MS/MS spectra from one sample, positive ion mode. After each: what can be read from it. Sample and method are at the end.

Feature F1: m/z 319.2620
107.0854:208[C8H11+] 131.0845:119[C10H11+] 135.0825:103 135.1187:89 143.0847:153[C11H11+] 149.1321:212[C11H17+] 163.1469:241[C12H19+] 177.1648:186[C13H21+] 178.1255:98 187.1441:93 235.1705:96[C15H23O2+ (loss of C6H12)] 249.1840:111[C16H25O2+ (loss of C5H10)] 287.2386:91[C20H31O+ (loss of CH4O)] 319.2614:999[C21H35O2+ (precursor)]
Assignment: Ion formula probably C21H35O2+. Estimated probability 0.65. RT 9.3 min.

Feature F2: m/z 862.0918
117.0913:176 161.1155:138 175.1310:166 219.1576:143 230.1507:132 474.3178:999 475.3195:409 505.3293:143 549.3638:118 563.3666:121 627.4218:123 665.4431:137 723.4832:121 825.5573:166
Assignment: Fragments with one fitting formula: 117.0913 C6H13O2+. No confident formula. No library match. RT 9.8 min.

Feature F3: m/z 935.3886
103.0758:104[C5H11O2+] 115.0743:83[C6H11O2+] 157.1001:90[C12H13+] 157.1251:87 173.1168:115[C9H17O3+] 175.1317:120[C9H19O3+] 183.0958:84 219.1571:104 507.3652:999 508.3711:430 509.3763:83 709.4676:98 724.4934:90 811.5389:93
Assignment: Ion formula probably C44H64NaO20+. Estimated probability 0.53. RT 10.3 min.

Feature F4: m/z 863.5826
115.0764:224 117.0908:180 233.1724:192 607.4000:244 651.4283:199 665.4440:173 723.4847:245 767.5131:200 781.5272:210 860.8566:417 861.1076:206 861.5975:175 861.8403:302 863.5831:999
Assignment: No confident formula. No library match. RT 10.9 min.

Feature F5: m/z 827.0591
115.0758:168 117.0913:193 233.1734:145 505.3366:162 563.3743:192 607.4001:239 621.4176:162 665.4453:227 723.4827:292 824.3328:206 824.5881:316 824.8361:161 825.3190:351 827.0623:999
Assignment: Fragments with one fitting formula: 117.0913 C6H13O2+, 115.0758 C6H11O2+. No confident formula. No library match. RT 11.2 min.

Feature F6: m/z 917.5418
518.2305:207 531.2330:170[C30H33N3O6+•] 559.2331:172 591.2596:714[C35H35N4O5+] 592.2642:372[C32H38N3O8+] 608.2634:174[C37H38NO7+] 609.2686:332[C35H37N4O6+] 610.2712:287 665.4409:121 900.5295:126 914.1135:155 914.8654:204 915.6476:129 917.5415:999[C55H73N4O8+ (precursor)]
Assignment: Ion formula probably C55H73N4O8+. The call may need more than this one scan. Estimated probability 0.62. RT 12.2 min.

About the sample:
Organism: Cyanobacteria
Acquired on: maXis
Title: Cyanobacteria Plate 32 33 34
Tags: cyanobacterial extracts
MassIVE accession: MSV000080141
